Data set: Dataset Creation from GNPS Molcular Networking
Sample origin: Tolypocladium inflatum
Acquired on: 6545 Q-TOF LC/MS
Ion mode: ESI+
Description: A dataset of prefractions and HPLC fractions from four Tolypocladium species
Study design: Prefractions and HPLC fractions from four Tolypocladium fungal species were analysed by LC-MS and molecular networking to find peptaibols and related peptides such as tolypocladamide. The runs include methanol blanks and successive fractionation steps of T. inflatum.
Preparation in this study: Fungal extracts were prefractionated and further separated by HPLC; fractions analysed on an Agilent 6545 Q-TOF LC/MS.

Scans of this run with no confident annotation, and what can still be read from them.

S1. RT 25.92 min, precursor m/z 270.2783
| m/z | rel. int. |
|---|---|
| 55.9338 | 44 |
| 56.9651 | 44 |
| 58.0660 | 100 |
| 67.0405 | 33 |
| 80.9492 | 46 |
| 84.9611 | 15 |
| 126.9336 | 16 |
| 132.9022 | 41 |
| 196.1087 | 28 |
Ion formula probably C17H36NO+. A better scan would help confirm this. Some main peaks are unassigned, so the spectrum may be mixed.

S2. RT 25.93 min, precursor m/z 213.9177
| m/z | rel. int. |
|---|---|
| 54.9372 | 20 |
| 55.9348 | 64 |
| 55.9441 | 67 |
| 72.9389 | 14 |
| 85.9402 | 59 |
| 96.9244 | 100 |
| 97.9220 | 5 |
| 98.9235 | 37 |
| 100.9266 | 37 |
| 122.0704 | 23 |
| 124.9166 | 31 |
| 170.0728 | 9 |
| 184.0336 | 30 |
Likely inorganic or metal-containing ion.

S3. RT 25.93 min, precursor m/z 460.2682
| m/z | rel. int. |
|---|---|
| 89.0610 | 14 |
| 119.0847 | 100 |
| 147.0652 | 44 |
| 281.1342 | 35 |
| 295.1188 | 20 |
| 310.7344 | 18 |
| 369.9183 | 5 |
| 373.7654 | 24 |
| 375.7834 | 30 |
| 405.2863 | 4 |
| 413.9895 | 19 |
Ion formula probably C26H38NO6+. A better scan would help confirm this.
Peak assignments: 119.0847 C9H11+; 147.0652 C6H11O4+; 295.1188 C15H19O6+

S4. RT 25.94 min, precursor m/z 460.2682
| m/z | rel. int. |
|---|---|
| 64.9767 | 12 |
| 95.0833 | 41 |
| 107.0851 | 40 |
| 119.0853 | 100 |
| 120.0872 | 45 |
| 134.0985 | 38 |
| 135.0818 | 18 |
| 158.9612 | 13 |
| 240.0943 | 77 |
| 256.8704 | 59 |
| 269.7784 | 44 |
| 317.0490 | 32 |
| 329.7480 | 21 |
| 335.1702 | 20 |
Ion formula probably C26H38NO6+.

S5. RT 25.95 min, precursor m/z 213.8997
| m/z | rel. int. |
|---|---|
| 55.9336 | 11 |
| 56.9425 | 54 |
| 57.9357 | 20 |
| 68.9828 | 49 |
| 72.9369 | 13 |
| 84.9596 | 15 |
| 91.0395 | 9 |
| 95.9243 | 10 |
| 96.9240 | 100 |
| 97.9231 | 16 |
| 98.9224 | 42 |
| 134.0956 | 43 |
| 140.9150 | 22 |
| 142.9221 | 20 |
Likely inorganic or metal-containing ion.

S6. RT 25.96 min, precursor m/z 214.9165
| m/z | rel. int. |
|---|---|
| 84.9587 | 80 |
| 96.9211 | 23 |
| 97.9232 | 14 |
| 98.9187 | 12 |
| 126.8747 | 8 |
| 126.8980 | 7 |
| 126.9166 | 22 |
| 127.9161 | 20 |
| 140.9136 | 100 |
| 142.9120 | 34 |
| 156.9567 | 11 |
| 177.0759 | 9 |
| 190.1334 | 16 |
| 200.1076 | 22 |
Likely inorganic or metal-containing ion.

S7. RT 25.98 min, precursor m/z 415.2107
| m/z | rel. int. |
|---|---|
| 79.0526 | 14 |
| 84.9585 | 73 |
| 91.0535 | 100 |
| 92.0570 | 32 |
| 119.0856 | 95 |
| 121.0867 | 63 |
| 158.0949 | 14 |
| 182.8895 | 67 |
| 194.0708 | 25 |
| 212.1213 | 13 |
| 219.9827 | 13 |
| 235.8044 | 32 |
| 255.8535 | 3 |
Likely CCc1ccc(C2OC3COC(c4ccc(CC)cc4)OC3C(C(O)CO)O2)cc1 (C24H30O6, [M+H]+).
